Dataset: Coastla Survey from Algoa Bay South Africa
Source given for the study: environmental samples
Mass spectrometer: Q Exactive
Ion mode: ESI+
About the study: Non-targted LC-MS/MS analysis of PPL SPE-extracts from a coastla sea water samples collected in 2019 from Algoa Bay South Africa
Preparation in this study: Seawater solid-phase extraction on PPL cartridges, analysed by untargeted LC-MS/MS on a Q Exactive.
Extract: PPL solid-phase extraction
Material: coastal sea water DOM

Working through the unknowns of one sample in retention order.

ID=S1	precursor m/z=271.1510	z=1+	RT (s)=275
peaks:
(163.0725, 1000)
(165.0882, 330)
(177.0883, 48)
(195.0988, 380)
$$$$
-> Best ion formula, uncertain: C10H19N6O3+. This ion alone may not settle the call.

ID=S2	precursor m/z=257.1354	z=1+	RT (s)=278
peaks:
(151.0726, 796)
(163.0726, 571) "C6H7N6+ loss of C3H10O3"
(165.0882, 1000) "C6H9N6+ loss of C3H8O3"
(195.0989, 276) "C7H11N6O+ loss of C2H6O2"
(225.1088, 41) "C8H13N6O2+ loss of CH4O"
$$$$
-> Best ion formula, uncertain: C9H17N6O3+. Confidence 0.64.
Candidates for C9H16N6O3 [M+H]+, with the chance of each: COCNc1nc(NCC=O)nc(NCOC)n1 (0.11); N-[4,6-bis(methoxymethylamino)-1,3,5-triazin-2-yl]acetamide, COCNc1nc(NCOC)nc(NC(C)=O)n1 (0.05); other (0.84)

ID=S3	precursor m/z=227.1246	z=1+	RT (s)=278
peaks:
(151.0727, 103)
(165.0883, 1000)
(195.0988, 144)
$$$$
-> Losses from the precursor: CH4O to 195.0988. Ranked ion formulas (unconfirmed): C10H20NaO4+ (81% of fragment height).

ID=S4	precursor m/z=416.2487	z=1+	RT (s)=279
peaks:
(87.0445, 43) "C4H7O2+"
(89.0602, 412) "C4H9O2+"
(103.0393, 41) "C4H7O3+"
(103.0756, 48) "C5H11O2+"
(117.0548, 1000) "C5H9O3+"
(133.0859, 287) "C6H13O3+"
(161.0807, 100) "C7H13O4+"
(177.1121, 65) "C8H17O4+"
(399.2203, 60)
$$$$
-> [M+NH4]+ of C17H34O10; a weak lead is COC(=O)COCCOCCOCCOCCOCCOCCOCCO or something close to it. Class: Carboxylic acids and derivatives. Confidence 0.52.
Candidates for C17H34O10 [M+NH4]+, with the chance of each: COC(=O)COCCOCCOCCOCCOCCOCCOCCO (0.38); other (0.62)

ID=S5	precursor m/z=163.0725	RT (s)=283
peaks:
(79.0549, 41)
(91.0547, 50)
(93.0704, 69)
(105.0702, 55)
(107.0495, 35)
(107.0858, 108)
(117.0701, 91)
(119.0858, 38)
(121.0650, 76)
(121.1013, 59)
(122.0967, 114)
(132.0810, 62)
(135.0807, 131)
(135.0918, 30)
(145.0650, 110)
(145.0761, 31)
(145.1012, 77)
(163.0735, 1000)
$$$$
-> Best ion formula, uncertain: C6H7N6+. May be an in-source fragment.

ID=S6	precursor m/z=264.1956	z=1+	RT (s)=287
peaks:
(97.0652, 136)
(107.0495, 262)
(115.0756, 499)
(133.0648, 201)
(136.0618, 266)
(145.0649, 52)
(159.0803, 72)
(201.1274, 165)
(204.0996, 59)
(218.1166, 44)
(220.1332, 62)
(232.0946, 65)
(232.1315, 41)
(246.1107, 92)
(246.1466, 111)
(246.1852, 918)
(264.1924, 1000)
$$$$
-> Losses from the precursor: H2O to 246.1852. Ranked ion formulas (unconfirmed): C16H26NO2+ (56% of fragment height). The first would be C16H25NO2 as [M+H]+. If C16H26NO2+: fragment formulas: 246.1852 C16H24NO+, 220.1332 C13H18NO2+, 201.1274 C14H17O+, 145.0649 C10H9O+, 133.0648 C9H9O+, 115.0756 C6H11O2+, 107.0495 C7H7O+, 97.0652 C6H9O+. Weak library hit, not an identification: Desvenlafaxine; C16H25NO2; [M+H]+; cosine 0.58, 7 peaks.

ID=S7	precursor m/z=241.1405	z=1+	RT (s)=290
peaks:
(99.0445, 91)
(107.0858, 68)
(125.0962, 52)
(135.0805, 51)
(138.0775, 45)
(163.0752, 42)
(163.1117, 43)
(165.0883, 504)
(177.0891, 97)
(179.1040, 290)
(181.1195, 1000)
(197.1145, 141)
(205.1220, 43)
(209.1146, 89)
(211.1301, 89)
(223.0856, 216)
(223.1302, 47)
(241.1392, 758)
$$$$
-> Losses from the precursor: C2H4O2 to 181.1195. Ranked ion formulas (unconfirmed): C11H22NaO4+ (81% of fragment height). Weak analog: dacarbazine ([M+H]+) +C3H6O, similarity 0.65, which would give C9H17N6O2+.

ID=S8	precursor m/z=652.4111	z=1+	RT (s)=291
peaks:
(87.0446, 154) "C4H7O2+"
(89.0602, 1000) "C4H9O2+"
(131.0705, 44) "C6H11O3+"
(133.0860, 646) "C6H13O3+"
(177.1122, 126) "C8H17O4+"
$$$$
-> Likely HO-PEG14-OH, OCCOCCOCCOCCOCCOCCOCCOCCOCCOCCOCCOCCOCCOCCO (C28H58O15, [M+NH4]+). Class: Organooxygen compounds. Confidence 0.86.
Candidates for C28H58O15 [M+NH4]+, with the chance of each: HO-PEG14-OH, OCCOCCOCCOCCOCCOCCOCCOCCOCCOCCOCCOCCOCCOCCO (0.86); other (0.14)

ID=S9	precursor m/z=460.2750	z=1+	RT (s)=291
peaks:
(87.0446, 56) "C4H7O2+"
(89.0602, 480) "C4H9O2+"
(117.0549, 1000) "C5H9O3+"
(133.0860, 333) "C6H13O3+"
(161.0808, 101) "C7H13O4+"
(177.1122, 72) "C8H17O4+"
(443.2450, 40)
$$$$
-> Likely COC(=O)COCCOCCOCCOCCOCCOCCOCCOCCO (C19H38O11, [M+NH4]+). Class: Carboxylic acids and derivatives. Confidence 0.74.
Candidates for C19H38O11 [M+NH4]+, with the chance of each: COC(=O)COCCOCCOCCOCCOCCOCCOCCOCCO (0.74); O=C(O)CCOCCOCCOCCOCCOCCOCCOCCOCCO (0.05); other (0.21)

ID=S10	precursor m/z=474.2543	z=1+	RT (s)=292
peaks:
(87.0446, 59) "C4H7O2+"
(89.0602, 84) "C4H9O2+"
(103.0394, 501) "C4H7O3+"
(103.0757, 72) "C5H11O2+"
(117.0548, 1000) "C5H9O3+"
(133.0860, 60) "C6H13O3+"
(143.0703, 55) "C7H11O3+"
(147.0651, 53) "C6H11O4+"
(161.0808, 140) "C7H13O4+"
$$$$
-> Likely COC(=O)COCCOCCOCCOCCOCCOCCOCCOCC(=O)O (C19H36O12, [M+NH4]+). Class: Carboxylic acids and derivatives. Confidence 0.72.
Candidates for C19H36O12 [M+NH4]+, with the chance of each: COC(=O)COCCOCCOCCOCCOCCOCCOCCOCC(=O)O (0.72); other (0.28)

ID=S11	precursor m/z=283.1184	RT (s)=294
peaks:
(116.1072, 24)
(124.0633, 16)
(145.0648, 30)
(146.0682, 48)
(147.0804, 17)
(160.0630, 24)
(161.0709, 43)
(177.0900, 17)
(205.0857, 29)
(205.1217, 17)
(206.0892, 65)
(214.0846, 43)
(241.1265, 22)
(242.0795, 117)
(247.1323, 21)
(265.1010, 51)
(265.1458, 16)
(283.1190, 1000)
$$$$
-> Probably not a sample metabolite as such: calcium adduct ion, CaC11H24O4Na+. Confidence 0.53.

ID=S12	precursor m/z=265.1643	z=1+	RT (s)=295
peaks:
(85.0653, 73) "C5H9O+"
(97.0652, 43) "C6H9O+"
(98.0604, 92)
(101.0601, 46) "C5H9O2+"
(103.0757, 200) "C5H11O2+"
(115.0756, 117) "C6H11O2+"
(116.0789, 96)
(117.0912, 95) "C6H13O2+"
(131.0704, 1000) "C6H11O3+"
(145.1012, 41) "C11H13+"
(159.1168, 43)
(173.0959, 42)
(187.1115, 52)
(201.1271, 47)
(205.1203, 44)
(229.1209, 42)
(233.1296, 50)
(247.1298, 102)
$$$$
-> C12H25O6+; most likely C12H24O6 as [M+H]+. No structure assigned. Confidence 0.90.
Candidates for C12H24O6 [M+H]+, with the chance of each: 2-[2-(2-hydroxypropoxy)propoxy]propyl 2-hydroxypropanoate, CC(O)COC(C)COC(C)COC(=O)C(C)O (0.10); CC(O)COC(C)COC(C)COC(C)C(=O)O (in silico) (0.05); other (0.85)

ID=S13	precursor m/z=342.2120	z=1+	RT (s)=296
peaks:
(103.0757, 496) "C5H11O2+"
(117.0548, 1000) "C5H9O3+"
(147.1015, 135) "C7H15O3+"
(161.0807, 93) "C7H13O4+"
(342.2119, 43) "precursor"
$$$$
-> Tentatively COCCOCCOCCOCCOCCOCC(=O)OC (C14H28O8, [M+NH4]+). Class: Carboxylic acids and derivatives. Confidence 0.62.
Candidates for C14H28O8 [M+NH4]+, with the chance of each: COCCOCCOCCOCCOCCOCC(=O)OC (0.62); other (0.38)

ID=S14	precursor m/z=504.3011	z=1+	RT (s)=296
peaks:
(87.0446, 57) "C4H7O2+"
(89.0602, 450) "C4H9O2+"
(117.0549, 1000) "C5H9O3+"
(133.0860, 311) "C6H13O3+"
(161.0808, 99) "C7H13O4+"
(177.1122, 72) "C8H17O4+"
$$$$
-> Likely COC(=O)COCCOCCOCCOCCOCCOCCOCCOCCOCCO (C21H42O12, [M+NH4]+). Class: Carboxylic acids and derivatives. Confidence 0.79.
Candidates for C21H42O12 [M+NH4]+, with the chance of each: COC(=O)COCCOCCOCCOCCOCCOCCOCCOCCOCCO (0.79); other (0.21)

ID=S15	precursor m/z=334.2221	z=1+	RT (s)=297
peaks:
(85.0654, 16) "C5H9O+"
(87.0446, 80) "C4H7O2+"
(96.0812, 93) "C6H10N+"
(114.0916, 343) "C6H12NO+"
(132.1019, 32) "C6H14NO2+"
(145.0859, 105) "C7H13O3+"
(172.1331, 40) "C9H18NO2+"
(190.1437, 14) "C9H20NO3+"
(302.1490, 20)
(316.1610, 16)
(316.2176, 17)
(334.2231, 1000) "precursor"
$$$$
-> Best ion formula, uncertain: C16H32NO6+. Confidence 0.56.

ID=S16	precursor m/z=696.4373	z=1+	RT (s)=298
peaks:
(87.0446, 185) "C4H7O2+"
(89.0603, 1000) "C4H9O2+"
(131.0704, 53) "C6H11O3+"
(133.0860, 628) "C6H13O3+"
(177.1122, 125) "C8H17O4+"
$$$$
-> Likely HO-PEG15-OH, OCCOCCOCCOCCOCCOCCOCCOCCOCCOCCOCCOCCOCCOCCOCCO (C30H62O16, [M+NH4]+). Class: Organooxygen compounds. Confidence 0.89.
Candidates for C30H62O16 [M+NH4]+, with the chance of each: HO-PEG15-OH, OCCOCCOCCOCCOCCOCCOCCOCCOCCOCCOCCOCCOCCOCCOCCO (0.89); other (0.11)

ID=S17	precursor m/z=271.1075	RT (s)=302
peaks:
(163.0725, 132)
(165.0881, 653)
(177.0882, 53)
(180.0805, 1000) "C13H10N+ loss of C2H5NO3"
(182.0961, 193) "C13H12N+ loss of C2H3NO3"
(195.0987, 126)
(208.0754, 73) "C14H10NO+ loss of CH5NO2"
(209.1143, 99)
(210.0910, 671) "C14H12NO+ loss of CH3NO2"
(236.0701, 40) "C15H10NO2+ loss of H2O + NH3"
(253.0967, 88) "C15H13N2O2+ loss of H2O"
(254.0807, 552) "C15H12NO3+ loss of NH3"
(271.1073, 74) "precursor"
$$$$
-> Likely 10,11-Dihydro-10,11-dihydroxycarbamazepine, NC(=O)N1c2ccccc2C(O)C(O)c2ccccc21 (C15H14N2O3, [M+H]+). Class: Benzazepines. Confidence 0.77.
Candidates for C15H14N2O3 [M+H]+, with the chance of each: 10,11-Dihydro-10,11-dihydroxycarbamazepine, NC(=O)N1c2ccccc2C(O)C(O)c2ccccc21 (0.77); NC(=O)N1C2=CC(O)C(O)C=C2C=Cc2ccccc21 (0.06); other (0.17)

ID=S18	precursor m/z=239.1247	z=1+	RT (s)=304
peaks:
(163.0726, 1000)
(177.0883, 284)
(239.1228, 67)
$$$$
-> No annotation.

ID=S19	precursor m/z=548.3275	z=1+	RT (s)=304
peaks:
(87.0446, 58) "C4H7O2+"
(89.0602, 429) "C4H9O2+"
(117.0549, 1000) "C5H9O3+"
(133.0860, 291) "C6H13O3+"
(161.0809, 96) "C7H13O4+"
(177.1121, 68) "C8H17O4+"
$$$$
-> Likely COC(=O)COCCOCCOCCOCCOCCOCCOCCOCCOCCOCCO (C23H46O13, [M+NH4]+). Class: Carboxylic acids and derivatives. Confidence 0.73.
Candidates for C23H46O13 [M+NH4]+, with the chance of each: COC(=O)COCCOCCOCCOCCOCCOCCOCCOCCOCCOCCO (0.73); O=C(O)CCOCCOCCOCCOCCOCCOCCOCCOCCOCCOCCO (0.04); other (0.23)

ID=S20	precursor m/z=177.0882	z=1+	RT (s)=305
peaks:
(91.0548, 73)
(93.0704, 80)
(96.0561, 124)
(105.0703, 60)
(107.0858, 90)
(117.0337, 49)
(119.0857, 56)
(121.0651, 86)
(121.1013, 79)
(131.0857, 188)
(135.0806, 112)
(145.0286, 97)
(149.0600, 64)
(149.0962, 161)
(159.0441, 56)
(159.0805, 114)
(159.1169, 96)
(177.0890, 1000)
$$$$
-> Low-mass fragments fit 135.0806 C9H11O+, 121.1013 C9H13+, 121.0651 C8H9O+, 107.0858 C8H11+, 105.0703 C8H9+, 93.0704 C7H9+.

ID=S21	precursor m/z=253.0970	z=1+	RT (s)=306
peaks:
(180.0807, 1000) "C13H10N+ loss of C2H3NO2"
(182.0964, 212) "C13H12N+ loss of C2HNO2"
(207.1021, 54)
(208.0758, 72) "C14H10NO+ loss of CH3NO"
(210.0913, 726) "C14H12NO+ loss of HNCO"
(253.0965, 157) "precursor"
$$$$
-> Tentatively Oxcarbazepine, NC(=O)N1c2ccccc2CC(=O)c2ccccc21 (C15H12N2O2, [M+H]+). Class: Benzazepines. Confidence 0.59.
Candidates for C15H12N2O2 [M+H]+, with the chance of each: Oxcarbazepine, NC(=O)N1c2ccccc2CC(=O)c2ccccc21 (0.59); Carbamazepine-10,11-epoxide, NC(=O)N1c2ccccc2C2OC2c2ccccc21 (0.19); other (0.22)

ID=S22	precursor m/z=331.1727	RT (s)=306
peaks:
(163.0726, 1000) "C6H7N6+"
(177.0883, 578) "C7H9N6+"
(197.1649, 41)
(207.0989, 256)
(239.1249, 107) "C9H15N6O2+ loss of C3H8O3"
$$$$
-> Best ion formula, uncertain: C12H23N6O5+. Confidence 0.78.
Candidates, with the chance of each: COCN(COC)c1nc(NC=O)nc(N(COC)COC)n1 as [M+H]+ (0.08); COCN(CO)c1nc(N(CO)COC)nc(N(CO)COC)n1 as [M+H-H2O]+ (0.06); COCN(CO)c1nc(N(CO)CO)nc(N(COC)COC)n1 as [M+H-H2O]+ (0.03); other (0.83)

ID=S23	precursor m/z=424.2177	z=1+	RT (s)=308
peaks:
(84.0813, 79) "C5H10N+"
(87.0446, 56) "C4H7O2+"
(102.0918, 283) "C5H12NO+"
(117.0549, 439) "C5H9O3+"
(130.0865, 49) "C6H12NO2+"
(131.0704, 71) "C6H11O3+"
(145.0859, 65) "C7H13O3+"
(160.0968, 611) "C7H14NO3+"
(160.1329, 60) "C8H18NO2+"
(190.1074, 273) "C8H16NO4+"
(218.1023, 1000) "C9H16NO5+"
(244.1178, 211) "C11H18NO5+"
(262.1285, 310) "C11H20NO6+"
(334.1859, 59) "C15H28NO7+ loss of C3H6O3"
(352.2695, 195)
(364.1971, 53) "C16H30NO8+ loss of C2H4O2"
(389.1614, 51)
(424.2163, 765) "precursor"
$$$$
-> Best ion formula, uncertain: C18H34NO10+. Confidence 0.51.

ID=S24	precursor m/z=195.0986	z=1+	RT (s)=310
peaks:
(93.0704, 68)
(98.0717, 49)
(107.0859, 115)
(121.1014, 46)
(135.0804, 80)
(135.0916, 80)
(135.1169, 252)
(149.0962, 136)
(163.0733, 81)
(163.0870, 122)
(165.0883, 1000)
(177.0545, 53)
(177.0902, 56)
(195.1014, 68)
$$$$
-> C11H15O3+; most likely C11H14O3 as [M+H]+. No structure assigned.

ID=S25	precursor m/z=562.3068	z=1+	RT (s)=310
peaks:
(87.0446, 92) "C4H7O2+"
(89.0602, 129) "C4H9O2+"
(103.0394, 580) "C4H7O3+"
(103.0757, 50) "C5H11O2+"
(117.0549, 1000) "C5H9O3+"
(133.0860, 86) "C6H13O3+"
(147.0651, 64) "C6H11O4+"
(161.0808, 105) "C7H13O4+"
$$$$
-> Tentatively COC(=O)COCCOCCOCCOCCOCCOCCOCCOCCOCCOCC(=O)O (C23H44O14, [M+NH4]+). Class: Carboxylic acids and derivatives. Confidence 0.63.
Candidates for C23H44O14 [M+NH4]+, with the chance of each: COC(=O)COCCOCCOCCOCCOCCOCCOCCOCCOCCOCC(=O)O (0.63); other (0.37)
